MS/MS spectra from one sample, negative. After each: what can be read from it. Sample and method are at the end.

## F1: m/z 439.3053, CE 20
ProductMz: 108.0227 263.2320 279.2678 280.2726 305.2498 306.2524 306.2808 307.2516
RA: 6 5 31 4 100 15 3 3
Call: Tentative composition C25H43O6-. This ion alone may not settle the call. Confidence 0.65. Eluted at 2.5 min.
Fragment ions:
  m/z 279.2678 C19H35O-
  m/z 305.2498 C20H33O2-

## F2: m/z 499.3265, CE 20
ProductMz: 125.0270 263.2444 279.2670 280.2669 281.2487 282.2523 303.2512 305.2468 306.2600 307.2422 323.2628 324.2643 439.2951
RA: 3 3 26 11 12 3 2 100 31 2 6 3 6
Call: Tentative composition C27H47O8-. Eluted at 2.5 min.
Fragment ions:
  m/z 279.2670 C19H35O-
  m/z 281.2487 C18H33O2-
  m/z 305.2468 C20H33O2-

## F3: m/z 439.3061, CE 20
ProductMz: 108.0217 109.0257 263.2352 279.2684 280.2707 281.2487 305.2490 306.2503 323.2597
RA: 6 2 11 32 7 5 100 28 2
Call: Tentative composition C25H43O6-. This ion alone may not settle the call. Confidence 0.65. Eluted at 2.5 min.
Fragment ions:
  m/z 279.2684 C19H35O-
  m/z 281.2487 C18H33O2-
  m/z 305.2490 C20H33O2-

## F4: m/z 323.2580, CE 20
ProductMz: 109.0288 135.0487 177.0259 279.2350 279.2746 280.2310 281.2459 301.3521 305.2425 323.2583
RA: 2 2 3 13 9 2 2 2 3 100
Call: Tentative composition C20H35O3-. A better scan would help confirm this. Eluted at 2.5 min.

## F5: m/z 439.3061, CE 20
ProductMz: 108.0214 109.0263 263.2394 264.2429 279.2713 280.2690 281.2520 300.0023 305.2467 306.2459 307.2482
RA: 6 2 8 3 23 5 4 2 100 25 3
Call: Tentative composition C25H43O6-. This ion alone may not settle the call. Confidence 0.59. Eluted at 2.5 min.
Fragment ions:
  m/z 263.2394 C18H31O-
  m/z 305.2467 C20H33O2-

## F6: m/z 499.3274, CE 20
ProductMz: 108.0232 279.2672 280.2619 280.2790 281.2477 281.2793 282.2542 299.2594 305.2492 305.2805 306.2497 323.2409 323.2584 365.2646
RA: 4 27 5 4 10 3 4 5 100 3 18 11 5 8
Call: Tentative composition C27H47O8-. Eluted at 2.5 min.
Fragment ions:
  m/z 279.2672 C19H35O-
  m/z 281.2477 C18H33O2-
  m/z 299.2594 C18H35O3-
  m/z 305.2492 C20H33O2-
  m/z 323.2409 C16H35O6-
  m/z 323.2584 C20H35O3-

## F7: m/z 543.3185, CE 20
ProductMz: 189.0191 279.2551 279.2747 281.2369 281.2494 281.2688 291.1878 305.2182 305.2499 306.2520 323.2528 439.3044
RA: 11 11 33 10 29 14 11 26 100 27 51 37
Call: Ranked ion formulas (unconfirmed): C29H43N4O6- (score 0.10, explains 91%). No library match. Eluted at 2.5 min.

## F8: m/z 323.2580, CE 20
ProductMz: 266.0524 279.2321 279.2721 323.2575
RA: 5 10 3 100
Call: Tentative composition C20H35O3-. Confidence 0.72. Eluted at 2.5 min.
Fragment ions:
  m/z 279.2321 C18H31O2- loss of C2H4O
  m/z 323.2575 C20H35O3- (precursor)

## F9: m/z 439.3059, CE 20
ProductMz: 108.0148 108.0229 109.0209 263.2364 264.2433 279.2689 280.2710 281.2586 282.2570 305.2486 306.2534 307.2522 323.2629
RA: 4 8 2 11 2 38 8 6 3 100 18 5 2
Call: Tentative composition C25H43O6-. This ion alone may not settle the call. Confidence 0.63. Eluted at 2.5 min.
Fragment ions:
  m/z 263.2364 C18H31O-
  m/z 279.2689 C19H35O-
  m/z 305.2486 C20H33O2-

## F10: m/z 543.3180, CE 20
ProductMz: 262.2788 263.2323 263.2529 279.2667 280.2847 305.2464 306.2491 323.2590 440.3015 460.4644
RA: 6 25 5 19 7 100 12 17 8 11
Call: Ranked ion formulas (unconfirmed): C27H48N2O7P- (score 0.14, explains 74%). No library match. Eluted at 2.5 min.

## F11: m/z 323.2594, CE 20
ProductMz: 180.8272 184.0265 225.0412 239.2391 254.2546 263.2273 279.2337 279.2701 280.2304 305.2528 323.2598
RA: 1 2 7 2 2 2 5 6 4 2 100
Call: Tentative composition C20H35O3-. Eluted at 2.6 min.

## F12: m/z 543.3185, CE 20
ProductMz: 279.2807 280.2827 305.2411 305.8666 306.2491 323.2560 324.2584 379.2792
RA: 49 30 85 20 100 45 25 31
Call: Ranked ion formulas (unconfirmed): C27H48N2O7P- (score 0.18, explains 81%). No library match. Eluted at 2.6 min.

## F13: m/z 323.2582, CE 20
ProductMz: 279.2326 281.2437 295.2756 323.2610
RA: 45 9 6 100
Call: Likely formula C20H36O3 ([M-H]-, ion C20H35O3-). Confidence 0.75. Eluted at 2.6 min.
Fragment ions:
  m/z 279.2326 C18H31O2- loss of C2H4O
  m/z 323.2610 C20H35O3- (precursor)

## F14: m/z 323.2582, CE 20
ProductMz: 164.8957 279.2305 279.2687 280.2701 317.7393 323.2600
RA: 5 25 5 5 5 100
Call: Tentative composition C20H35O3-. Confidence 0.84. Eluted at 2.6 min.
Fragment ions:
  m/z 279.2305 C18H31O2- loss of C2H4O
  m/z 279.2687 C19H35O- loss of CO2
  m/z 323.2600 C20H35O3- (precursor)

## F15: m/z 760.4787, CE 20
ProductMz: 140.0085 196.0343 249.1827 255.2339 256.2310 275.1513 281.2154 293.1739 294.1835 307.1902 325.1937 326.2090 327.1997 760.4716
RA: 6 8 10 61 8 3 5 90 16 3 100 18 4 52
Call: Likely formula C39H72NO11P ([M-H]-, ion C39H71NO11P-). Likely class: Glycerophospholipids. A better scan would help confirm this. Confidence 0.92. Eluted at 2.8 min.
Fragment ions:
  m/z 255.2339 C16H31O2-
  m/z 293.1739 C17H25O4-
  m/z 326.2090 C14H33NO5P-
  m/z 760.4716 C39H71NO11P- (precursor)
Chance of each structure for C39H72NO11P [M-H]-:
  CCCCCCCCCCCCCCCC(=O)OCC(COP(=O)(O)OCCN)OC(=O)CC=CCC1C(O)CC(O)C1C=CC(O)CCCCC (41%)
  CCCCCCCCCCCCCCCC(=O)OC(COC(=O)CC=CCC1C(O)CC(O)C1C=CC(O)CCCCC)COP(=O)(O)OCCN (6%)
  other (53%)

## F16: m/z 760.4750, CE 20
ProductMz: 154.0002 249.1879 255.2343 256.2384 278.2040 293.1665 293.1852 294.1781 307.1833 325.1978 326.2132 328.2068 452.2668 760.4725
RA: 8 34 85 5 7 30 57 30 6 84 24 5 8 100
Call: Likely formula C39H72NO11P ([M-H]-, ion C39H71NO11P-). Likely class: Glycerophospholipids. Confidence 0.76. Eluted at 2.8 min.
Fragment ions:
  m/z 154.0002 C2H4NO7-
  m/z 255.2343 C16H31O2-
  m/z 325.1978 C25H25-
  m/z 326.2132 C21H28NO2-
  m/z 452.2668 C24H38NO7-
  m/z 760.4725 C39H71NO11P- (precursor)

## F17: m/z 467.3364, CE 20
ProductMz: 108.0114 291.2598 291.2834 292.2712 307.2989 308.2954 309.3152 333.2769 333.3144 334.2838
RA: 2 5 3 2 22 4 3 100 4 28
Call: Tentative composition C27H47O6-. This ion alone may not settle the call. Confidence 0.59. Eluted at 2.9 min.
Fragment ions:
  m/z 307.2989 C21H39O-
  m/z 333.2769 C22H37O2-

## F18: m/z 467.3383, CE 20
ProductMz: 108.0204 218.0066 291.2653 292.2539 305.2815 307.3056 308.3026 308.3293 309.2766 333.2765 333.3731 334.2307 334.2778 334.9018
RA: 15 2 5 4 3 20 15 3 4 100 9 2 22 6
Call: Tentative composition C27H47O6-. This ion alone may not settle the call. Some main peaks are unassigned, so the spectrum may be mixed. Eluted at 2.9 min.

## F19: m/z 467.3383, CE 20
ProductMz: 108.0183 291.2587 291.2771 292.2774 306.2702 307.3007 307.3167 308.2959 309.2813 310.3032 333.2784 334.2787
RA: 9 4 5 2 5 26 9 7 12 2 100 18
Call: Tentative composition C27H47O6-. This ion alone may not settle the call. Confidence 0.63. Eluted at 2.9 min.
Fragment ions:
  m/z 307.3007 C21H39O-
  m/z 309.2813 C20H37O2-
  m/z 333.2784 C22H37O2-

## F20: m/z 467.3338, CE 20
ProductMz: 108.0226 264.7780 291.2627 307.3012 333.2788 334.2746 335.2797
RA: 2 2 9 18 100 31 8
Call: Formula: undetermined. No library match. Eluted at 2.9 min.

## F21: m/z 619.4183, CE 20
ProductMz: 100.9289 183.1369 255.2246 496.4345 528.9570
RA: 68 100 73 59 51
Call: Tentative composition C36H59O8-. A better scan would help confirm this. Some main peaks are unassigned, so the spectrum may be mixed. Eluted at 3.3 min.

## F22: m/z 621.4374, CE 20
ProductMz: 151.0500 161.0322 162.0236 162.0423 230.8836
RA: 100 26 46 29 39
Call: Tentative composition C36H61O8-. A better scan would help confirm this. Some main peaks are unassigned, so the spectrum may be mixed. Eluted at 3.4 min.

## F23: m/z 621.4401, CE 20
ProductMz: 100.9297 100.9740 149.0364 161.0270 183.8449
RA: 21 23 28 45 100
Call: Tentative composition C36H61O8-. A better scan would help confirm this. Some main peaks are unassigned, so the spectrum may be mixed. Eluted at 3.5 min.

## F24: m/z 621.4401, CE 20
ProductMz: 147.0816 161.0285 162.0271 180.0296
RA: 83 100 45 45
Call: Tentative composition C36H61O8-. A better scan would help confirm this. Some main peaks are unassigned, so the spectrum may be mixed. Eluted at 3.5 min.

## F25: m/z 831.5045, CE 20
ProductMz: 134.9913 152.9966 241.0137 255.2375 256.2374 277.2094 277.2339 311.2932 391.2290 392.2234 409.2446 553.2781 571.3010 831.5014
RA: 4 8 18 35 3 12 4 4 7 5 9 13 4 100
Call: Tentative composition C43H76O13P-. Likely class: Glycerophospholipids. Confidence 0.88. Eluted at 3.6 min.
Fragment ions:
  m/z 152.9966 C3H6O5P-
  m/z 311.2932 C20H39O2-
  m/z 391.2290 C26H31O3-
  m/z 409.2446 C19H37O9-
  m/z 553.2781 C25H46O11P-
  m/z 571.3010 C29H48O9P-
  m/z 831.5014 C43H76O13P- (precursor)

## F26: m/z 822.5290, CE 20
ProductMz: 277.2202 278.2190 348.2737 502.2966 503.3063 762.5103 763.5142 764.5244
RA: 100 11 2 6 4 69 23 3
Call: Composition C45H77NO10P-; not identified further. Eluted at 3.7 min.

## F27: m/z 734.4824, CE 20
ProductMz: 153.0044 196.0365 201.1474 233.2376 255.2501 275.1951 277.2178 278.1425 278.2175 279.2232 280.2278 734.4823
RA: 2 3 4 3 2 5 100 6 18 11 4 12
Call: Likely the lipid PE 36:6 (C41H70NO8P, [M-H]-). Confidence 0.85. Eluted at 3.7 min.
Fragment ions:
  m/z 277.2178 C18H29O2-
  m/z 734.4823 C41H69NO8P- (precursor)

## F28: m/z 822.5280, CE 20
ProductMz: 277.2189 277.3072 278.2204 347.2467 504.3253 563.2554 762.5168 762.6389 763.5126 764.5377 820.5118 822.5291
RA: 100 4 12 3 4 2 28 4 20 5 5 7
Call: Tentatively the lipid PC 36:6 (C44H76NO8P, [M+HCOO]-). Confidence 0.60. Eluted at 3.7 min.
Fragment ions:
  m/z 277.2189 C18H29O2-
  m/z 822.5291 C45H77NO10P- (precursor)

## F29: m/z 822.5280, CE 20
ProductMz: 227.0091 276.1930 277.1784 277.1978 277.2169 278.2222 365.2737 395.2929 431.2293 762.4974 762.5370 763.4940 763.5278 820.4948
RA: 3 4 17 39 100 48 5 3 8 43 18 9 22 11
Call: Tentatively the lipid PC 36:6 (C44H76NO8P, [M+HCOO]-). Confidence 0.61. Eluted at 3.7 min.
Fragment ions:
  m/z 277.1784 C17H25O3-
  m/z 277.1978 C21H25-
  m/z 277.2169 C18H29O2-
  m/z 763.4940 C43H72O9P- loss of C2H5NO
  m/z 763.5278 C44H76O8P- loss of CHNO2

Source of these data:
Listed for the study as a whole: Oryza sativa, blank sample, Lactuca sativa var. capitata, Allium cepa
Acquired on: Waters Xevo G2 Q-Tof
This injection: growth med: soil (promix and vermiculite); tissue: leaf, stem; organism: Sesamum indicum
Project: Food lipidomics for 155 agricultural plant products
